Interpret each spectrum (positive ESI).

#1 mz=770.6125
BIG PEAKS, above 33% of base peak: 262.253 [C18H32N+]
MID-SIZE PEAKS, 8-33%: 752.602 [C44H82NO8+],590.550 [C38H72NO3+],132.102 [C6H14NO2+],104.107 [C5H14NO+]
What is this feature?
A weak lead: HexCer 38:2;O3, C44H83NO9, [M+H]+. (p = 0.67). Observed at 1309 s.

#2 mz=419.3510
BIG PEAKS, above 33% of base peak: 153.054 [C8H9O3+]
MID-SIZE PEAKS, 8-33%: 419.351 [C27H47O3+ precursor],175.112 [C12H15O+]
SMALL PEAKS, below 8%: 133.100 [C10H13+],125.059 [C7H9O2+]
Which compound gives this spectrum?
C27H47O3+; most likely C27H46O3 as [M+H]+. No structure assigned. (p = 0.75). Observed at 1221 s.
Chance of each structure for C27H46O3 [M+H]+: methyl 4-nonadecoxybenzoate, CCCCCCCCCCCCCCCCCCCOc1ccc(C(=O)OC)cc1 11%; none of these 89%

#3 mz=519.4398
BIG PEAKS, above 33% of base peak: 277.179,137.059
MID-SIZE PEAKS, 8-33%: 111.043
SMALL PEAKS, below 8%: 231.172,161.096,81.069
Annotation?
Ranked ion formulas (unconfirmed): C33H59O4+, score 0.88. If right, neutral C33H58O4, [M+H]+. Under C33H59O4+: peaks explained: 277.179 C17H25O3+, 231.172 C16H23O+, 161.096 C11H13O+, 137.059 C8H9O2+, 111.043 C6H7O2+, 81.069 C6H9+. Observed at 1274 s.

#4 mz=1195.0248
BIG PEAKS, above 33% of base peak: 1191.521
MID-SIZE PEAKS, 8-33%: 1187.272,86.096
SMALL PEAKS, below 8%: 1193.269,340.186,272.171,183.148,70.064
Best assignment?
By mass alone: 86.096 C5H12N+, 70.064 C4H8N+. Observed at 603 s.

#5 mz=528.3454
BIG PEAKS, above 33% of base peak: 528.344 [C28H51NO6P+ precursor],204.042 [C7H11NO4P+],124.075 [C7H10NO+],106.065 [C7H8N+]
MID-SIZE PEAKS, 8-33%: 80.049 [C5H6N+]
SMALL PEAKS, below 8%: 260.069
What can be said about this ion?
Tentative composition C28H51NO6P+. (p = 0.58). Observed at 890 s.
Chance of each structure for C28H50NO6P [M+H]+: CCCCCCCCCCCCCCCCCC1OCC(COP(=O)([O-])OCC[n+]2ccccc2)O1 33%; none of these 67%

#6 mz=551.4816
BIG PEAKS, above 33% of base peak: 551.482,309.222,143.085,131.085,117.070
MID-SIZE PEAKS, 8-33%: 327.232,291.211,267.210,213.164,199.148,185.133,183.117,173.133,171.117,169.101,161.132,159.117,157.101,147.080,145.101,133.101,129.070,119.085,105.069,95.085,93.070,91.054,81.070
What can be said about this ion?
Ranked ion formulas (unconfirmed): C38H63O2+, score 0.83. Under C38H63O2+: fragments: 327.232 C22H31O2+, 309.222 C22H29O+, 291.211 C22H27+, 267.210 C20H27+, 213.164 C16H21+, 199.148 C15H19+, 185.133 C14H17+, 183.117 C14H15+, 173.133 C13H17+, 171.117 C13H15+, 169.101 C13H13+, 161.132 C12H17+, 159.117 C12H15+, 157.101 C12H13+, 147.080 C10H11O+, 145.101 C11H13+, 143.085 C11H11+, 133.101 C10H13+, 131.085 C10H11+, 129.070 C10H9+, 119.085 C9H11+, 117.070 C9H9+, 105.069 C8H9+, 95.085 C7H11+, 93.070 C7H9+, 91.054 C7H7+, 81.070 C6H9+. Observed at 1404 s.

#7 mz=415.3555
BIG PEAKS, above 33% of base peak: 415.357 [C28H47O2+ precursor],397.346 [C28H45O+]
MID-SIZE PEAKS, 8-33%: 257.190 [C18H25O+],185.132 [C14H17+],175.111 [C12H15O+],171.117 [C13H15+],157.101 [C12H13+],147.116 [C11H15+],145.100 [C11H13+],135.116 [C10H15+],133.101 [C10H13+],123.080 [C8H11O+],116.070,109.100 [C8H13+],107.085 [C8H11+],97.100 [C7H13+],95.085 [C7H11+],83.085 [C6H11+],81.069 [C6H9+]
SMALL PEAKS, below 8%: 343.298 [C24H39O+],229.158 [C16H21O+],213.163 [C16H21+],203.142 [C14H19O+],189.126 [C13H17O+],177.127 [C12H17O+],161.131,79.020,69.069 [C5H9+]
Identity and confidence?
C28H47O2+; most likely C28H46O2 as [M+H]+. No structure assigned. Class: Steroids and steroid derivatives. (p = 0.90). Observed at 1160 s.
Chance of each structure for C28H46O2 [M+H]+: CC(C)C(C)CCC(C)C1CCC2C3C(C=O)=C4CC(O)CCC4(C)C3CCC12C 15%; 7-Ketocampesterol, CC(C)C(C)CCC(C)C1CCC2C3C(=O)C=C4CC(O)CCC4(C)C3CCC12C 6%; CCC(CCCC1CCC2C3C(=O)C=C4CC(O)CCC4(C)C3CCC12C)C(C)C 5%; CC(C)CCCC(C)C1CCC2C3C(=O)C=C4C(C)(C)OCCC4(C)C3CCC12C 4%; none of these 70%

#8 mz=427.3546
BIG PEAKS, above 33% of base peak: 427.356 [C29H47O2+ precursor],191.106 [C12H15O2+],173.096 [C12H13O+]
MID-SIZE PEAKS, 8-33%: 175.112 [C12H15O+]
SMALL PEAKS, below 8%: 81.069 [C6H9+]
Identity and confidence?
Tentative composition C29H47O2+. Class: Steroids and steroid derivatives. (p = 0.64). Observed at 1091 s.
Chance of each structure for C29H46O2 [M+H]+: CCC(CCC(C)C1CCC2C3=CC(=O)C4(O)CC=CCC4(C)C3CCC21C)C(C)C 11%; none of these 89%

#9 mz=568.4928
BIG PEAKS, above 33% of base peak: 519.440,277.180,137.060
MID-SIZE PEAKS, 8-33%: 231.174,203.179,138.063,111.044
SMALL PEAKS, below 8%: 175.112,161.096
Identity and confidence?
Ranked ion formulas (unconfirmed): C34H66NO5+, score 0.89. Under C34H66NO5+: peaks explained: 519.440 C33H59O4+, 277.180 C17H25O3+, 231.174 C16H23O+, 203.179 C15H23+, 175.112 C12H15O+, 161.096 C11H13O+, 137.060 C8H9O2+, 111.044 C6H7O2+. Observed at 1353 s.

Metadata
Organism: Montastraea cavernosa
Instrument: impact II
Preparation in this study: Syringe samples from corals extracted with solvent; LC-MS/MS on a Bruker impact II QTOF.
Treatment: probiotic paste
Material: coral syringe sample
Title: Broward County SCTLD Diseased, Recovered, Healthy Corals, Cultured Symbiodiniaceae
